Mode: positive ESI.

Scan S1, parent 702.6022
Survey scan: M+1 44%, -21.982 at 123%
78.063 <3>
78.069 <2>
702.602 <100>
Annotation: Composition C42H81NNaO5+; not identified further. Another ion of the same compound would help confirm this. RT 6.6 min. CE 30.

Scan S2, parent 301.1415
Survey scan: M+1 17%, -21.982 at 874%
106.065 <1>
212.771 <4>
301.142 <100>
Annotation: Composition C16H22NaO4+; not identified further. Another ion of the same compound would help confirm this. RT 6.6 min. CE 30.

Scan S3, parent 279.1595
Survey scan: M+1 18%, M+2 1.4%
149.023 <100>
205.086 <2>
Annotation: [M+H]+ of C16H22O4; a weak lead is Dibutyl phthalate, CCCCOC(=O)c1ccccc1C(=O)OCCCC or something close to it. Likely class: Benzene and substituted derivatives. Confidence 0.62. RT 6.6 min. CE 30.
Possible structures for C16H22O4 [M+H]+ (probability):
  Dibutyl phthalate, CCCCOC(=O)c1ccccc1C(=O)OCCCC, p=0.48
  Diisobutyl phthalate, CC(C)COC(=O)c1ccccc1C(=O)OCC(C)C, p=0.07
  Octyl hydrogen phthalate, CCCCCCCCOC(=O)c1ccccc1C(=O)O, p=0.05
  MEHP, CCCCC(CC)COC(=O)c1ccccc1C(=O)O, p=0.04
  other, p=0.36
Fragment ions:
  149.023: C8H5O3+

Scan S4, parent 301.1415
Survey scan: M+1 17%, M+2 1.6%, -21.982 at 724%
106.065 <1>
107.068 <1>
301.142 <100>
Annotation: Composition C16H22NaO4+; not identified further. Another ion of the same compound would help confirm this. RT 6.6 min. CE 30.

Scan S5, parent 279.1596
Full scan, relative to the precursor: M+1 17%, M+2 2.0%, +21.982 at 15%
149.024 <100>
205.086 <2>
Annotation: [M+H]+ of C16H22O4; a weak lead is Dibutyl phthalate, CCCCOC(=O)c1ccccc1C(=O)OCCCC or something close to it. Likely class: Benzene and substituted derivatives. Confidence 0.64. RT 6.7 min. CE 30.
Possible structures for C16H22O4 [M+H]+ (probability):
  Dibutyl phthalate, CCCCOC(=O)c1ccccc1C(=O)OCCCC, p=0.48
  Diisobutyl phthalate, CC(C)COC(=O)c1ccccc1C(=O)OCC(C)C, p=0.07
  Octyl hydrogen phthalate, CCCCCCCCOC(=O)c1ccccc1C(=O)O, p=0.05
  MEHP, CCCCC(CC)COC(=O)c1ccccc1C(=O)O, p=0.04
  other, p=0.36
Fragment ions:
  149.024: C8H5O3+

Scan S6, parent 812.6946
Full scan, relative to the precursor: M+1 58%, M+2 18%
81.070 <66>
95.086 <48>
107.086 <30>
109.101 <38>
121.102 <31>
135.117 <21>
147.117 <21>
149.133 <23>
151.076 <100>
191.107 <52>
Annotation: By mass alone: 151.076 C9H11O2+, 149.133 C11H17+, 147.117 C11H15+, 135.117 C10H15+, 121.102 C9H13+, 109.101 C8H13+, 107.086 C8H11+, 95.086 C7H11+, 81.070 C6H9+. No confident formula. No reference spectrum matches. RT 6.7 min. CE 30.

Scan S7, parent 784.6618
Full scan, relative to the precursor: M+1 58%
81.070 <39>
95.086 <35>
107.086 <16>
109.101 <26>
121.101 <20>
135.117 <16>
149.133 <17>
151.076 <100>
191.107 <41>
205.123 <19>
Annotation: Tentative composition C53H86NO3+. Confidence 0.58. RT 6.7 min. CE 30.
Fragment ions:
  81.070: C6H9+
  95.086: C7H11+
  107.086: C8H11+
  109.101: C8H13+
  121.101: C9H13+
  135.117: C10H15+
  149.133: C11H17+
  151.076: C9H11O2+
  191.107: C12H15O2+
  205.123: C13H17O2+

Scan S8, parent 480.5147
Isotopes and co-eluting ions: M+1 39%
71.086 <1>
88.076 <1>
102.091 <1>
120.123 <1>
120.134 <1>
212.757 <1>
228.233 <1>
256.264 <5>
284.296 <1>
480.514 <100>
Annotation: Ion C32H66NO+, likely [M+H]+ of C32H65NO; structure open. Likely class: Fatty Acyls. Confidence 0.91. RT 6.7 min. CE 30.
Possible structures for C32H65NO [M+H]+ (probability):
  N-hexadecylhexadecanamide, CCCCCCCCCCCCCCCCNC(=O)CCCCCCCCCCCCCCC, p=0.30
  N-octadecyltetradecanamide, CCCCCCCCCCCCCCCCCCNC(=O)CCCCCCCCCCCCC, p=0.16
  other, p=0.54
Fragment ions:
  71.086: C5H11+
  88.076: C4H10NO+
  102.091: C5H12NO+
  228.233: C14H30NO+
  256.264: C16H34NO+
  284.296: C18H38NO+
  480.514: precursor

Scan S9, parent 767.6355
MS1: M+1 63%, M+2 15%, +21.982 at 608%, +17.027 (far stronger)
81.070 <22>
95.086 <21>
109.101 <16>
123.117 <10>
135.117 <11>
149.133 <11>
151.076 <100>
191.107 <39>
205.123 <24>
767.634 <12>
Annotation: Tentative composition C53H83O3+. Confidence 0.59. RT 6.7 min. CE 30.
Fragment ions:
  81.070: C6H9+
  95.086: C7H11+
  109.101: C8H13+
  123.117: C9H15+
  135.117: C10H15+
  149.133: C11H17+
  151.076: C9H11O2+
  191.107: C12H15O2+
  205.123: C13H17O2+
  767.634: precursor

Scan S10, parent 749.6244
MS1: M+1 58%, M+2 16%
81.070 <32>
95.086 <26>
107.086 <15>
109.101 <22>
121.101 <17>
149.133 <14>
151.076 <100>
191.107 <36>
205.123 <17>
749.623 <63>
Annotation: Tentative composition C53H81O2+. Likely class: Prenol lipids. Confidence 0.76. RT 6.7 min. CE 30.
Possible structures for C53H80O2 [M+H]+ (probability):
  Plastoquinone, CC(C)=CCCC(C)=CCCC(C)=CCCC(C)=CCCC(C)=CCCC(C)=CCCC(C)=CCCC(C)=CCCC(C)=CCC1=CC(=O)C(C)=C(C)C1=O, p=0.23
  CC(C)=CCCC(C)=CCCC(C)=CCCC(C)=CCCC(C)=CCCC=C(C)CCC(C)=CCCC(C)=CCCC(C)=CCC1=CC(=O)C(C)=C(C)C1=O, p=0.04
  other, p=0.73
Fragment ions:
  81.070: C6H9+
  95.086: C7H11+
  107.086: C8H11+
  109.101: C8H13+
  121.101: C9H13+
  149.133: C11H17+
  151.076: C9H11O2+
  191.107: C12H15O2+
  205.123: C13H17O2+
  749.623: precursor

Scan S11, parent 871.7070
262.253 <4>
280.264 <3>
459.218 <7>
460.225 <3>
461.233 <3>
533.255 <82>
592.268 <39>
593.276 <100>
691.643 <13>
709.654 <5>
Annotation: Composition C50H96NO10+; not identified further. What was isolated is the M+1 isotope of that ion. The spectrum may be mixed. RT 6.7 min. CE 30.

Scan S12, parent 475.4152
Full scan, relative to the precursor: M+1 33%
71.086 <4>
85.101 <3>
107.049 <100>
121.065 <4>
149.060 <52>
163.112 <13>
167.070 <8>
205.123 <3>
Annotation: [M+H]+ of C31H54O3; probably octadecyl 3-(3-tert-butyl-4-hydroxyphenyl)propanoate, CCCCCCCCCCCCCCCCCCOC(=O)CCc1ccc(O)c(C(C)(C)C)c1 or a near isomer. Likely class: Fatty Acyls. Confidence 0.71. RT 6.7 min. CE 30.
Possible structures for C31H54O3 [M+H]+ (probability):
  octadecyl 3-(3-tert-butyl-4-hydroxyphenyl)propanoate, CCCCCCCCCCCCCCCCCCOC(=O)CCc1ccc(O)c(C(C)(C)C)c1, p=0.71
  tetradecyl 3-(3,5-ditert-butyl-4-hydroxyphenyl)propanoate, CCCCCCCCCCCCCCOC(=O)CCc1cc(C(C)(C)C)c(O)c(C(C)(C)C)c1, p=0.04
  other, p=0.25
Fragment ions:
  107.049: C7H7O+
  149.060: C9H9O2+
  163.112: C11H15O+
  167.070: C9H11O3+

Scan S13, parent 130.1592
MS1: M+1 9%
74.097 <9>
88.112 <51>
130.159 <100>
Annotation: Composition C8H20N+; not identified further. Likely class: Organonitrogen compounds. Confidence 1.00. RT 6.7 min. CE 30.
Fragment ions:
  74.097: C4H12N+
  88.112: C5H14N+
  130.159: precursor

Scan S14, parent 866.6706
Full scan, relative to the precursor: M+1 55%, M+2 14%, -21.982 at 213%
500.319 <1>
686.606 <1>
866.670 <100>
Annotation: Ion C48H93NNaO10+, likely [M+Na]+ of C48H93NO10; structure open. Likely class: Sphingolipids. Confidence 0.88. RT 6.8 min. CE 30.
Fragment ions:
  500.319: C24H47NNaO8+
  686.606: C42H81NNaO4+
  866.670: precursor

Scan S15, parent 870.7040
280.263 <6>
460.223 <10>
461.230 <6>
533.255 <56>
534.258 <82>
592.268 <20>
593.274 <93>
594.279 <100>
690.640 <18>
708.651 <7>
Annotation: Tentative composition C50H96NO10+. Some main peaks are unassigned, so the spectrum may be mixed. The spectrum may be mixed. RT 6.8 min. CE 30.

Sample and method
Sample origin: Arabidopsis thaliana
Mass spectrometer: Thermo Q Exactive HF hybrid Orbitrap
This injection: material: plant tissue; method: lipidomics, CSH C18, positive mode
Dataset: Arabidopsis Nit1 knockout metabolomics
